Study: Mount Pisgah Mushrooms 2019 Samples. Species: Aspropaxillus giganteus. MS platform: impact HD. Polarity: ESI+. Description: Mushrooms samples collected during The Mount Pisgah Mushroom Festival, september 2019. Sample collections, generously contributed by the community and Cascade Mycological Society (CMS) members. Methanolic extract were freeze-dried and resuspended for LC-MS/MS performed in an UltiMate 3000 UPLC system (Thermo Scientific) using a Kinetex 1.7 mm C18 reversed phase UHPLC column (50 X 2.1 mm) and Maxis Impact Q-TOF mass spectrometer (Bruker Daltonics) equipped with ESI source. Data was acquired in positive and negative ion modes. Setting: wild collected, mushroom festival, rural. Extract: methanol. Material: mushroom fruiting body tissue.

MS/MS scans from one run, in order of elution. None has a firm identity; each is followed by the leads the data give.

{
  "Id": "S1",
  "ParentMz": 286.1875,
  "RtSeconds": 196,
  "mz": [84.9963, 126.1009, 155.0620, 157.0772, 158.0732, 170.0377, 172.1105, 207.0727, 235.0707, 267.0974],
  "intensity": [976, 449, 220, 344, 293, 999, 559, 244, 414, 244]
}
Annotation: Formula: undetermined. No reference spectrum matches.

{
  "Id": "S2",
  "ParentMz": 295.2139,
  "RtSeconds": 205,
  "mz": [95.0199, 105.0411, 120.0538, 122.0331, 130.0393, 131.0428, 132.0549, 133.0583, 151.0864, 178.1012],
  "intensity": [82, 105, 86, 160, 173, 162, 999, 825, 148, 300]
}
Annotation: Formula: undetermined. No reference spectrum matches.

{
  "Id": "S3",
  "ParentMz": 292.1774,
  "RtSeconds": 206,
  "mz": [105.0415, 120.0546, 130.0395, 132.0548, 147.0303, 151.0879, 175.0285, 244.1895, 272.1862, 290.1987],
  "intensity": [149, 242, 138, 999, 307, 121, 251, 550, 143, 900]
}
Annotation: By mass alone: 132.0548 C7H6N3+, 130.0395 C7H4N3+. Formula: undetermined. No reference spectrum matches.

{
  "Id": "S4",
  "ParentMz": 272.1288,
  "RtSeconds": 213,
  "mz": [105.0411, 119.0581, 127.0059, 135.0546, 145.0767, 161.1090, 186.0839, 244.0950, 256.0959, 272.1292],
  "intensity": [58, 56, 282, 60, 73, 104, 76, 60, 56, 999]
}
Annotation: Tentative composition C16H18NO3+. A better scan would help confirm this.

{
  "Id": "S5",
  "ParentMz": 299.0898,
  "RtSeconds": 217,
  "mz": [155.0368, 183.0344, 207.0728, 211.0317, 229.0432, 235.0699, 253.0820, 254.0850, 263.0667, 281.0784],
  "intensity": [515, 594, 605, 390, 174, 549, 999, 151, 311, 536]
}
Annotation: Tentative composition C17H15O5+. Some main peaks are unassigned, so the spectrum may be mixed.

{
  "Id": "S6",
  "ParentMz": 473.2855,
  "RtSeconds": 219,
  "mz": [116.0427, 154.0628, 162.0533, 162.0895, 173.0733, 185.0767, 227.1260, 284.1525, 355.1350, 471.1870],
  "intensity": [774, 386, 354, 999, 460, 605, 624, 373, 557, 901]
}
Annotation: Formula: undetermined. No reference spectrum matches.

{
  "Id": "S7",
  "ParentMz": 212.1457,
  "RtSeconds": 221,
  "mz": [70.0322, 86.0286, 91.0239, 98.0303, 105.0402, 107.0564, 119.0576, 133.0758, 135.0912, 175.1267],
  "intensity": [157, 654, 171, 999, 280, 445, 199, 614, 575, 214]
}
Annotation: Formula: undetermined. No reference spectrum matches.

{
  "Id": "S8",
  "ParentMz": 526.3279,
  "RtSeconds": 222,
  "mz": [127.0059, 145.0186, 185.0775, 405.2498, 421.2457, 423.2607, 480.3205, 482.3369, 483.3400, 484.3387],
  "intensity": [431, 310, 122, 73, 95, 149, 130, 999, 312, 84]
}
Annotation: Mass differences fit CO2 to 482.3369, CH2O2 to 480.3205. Formula: undetermined. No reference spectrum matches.
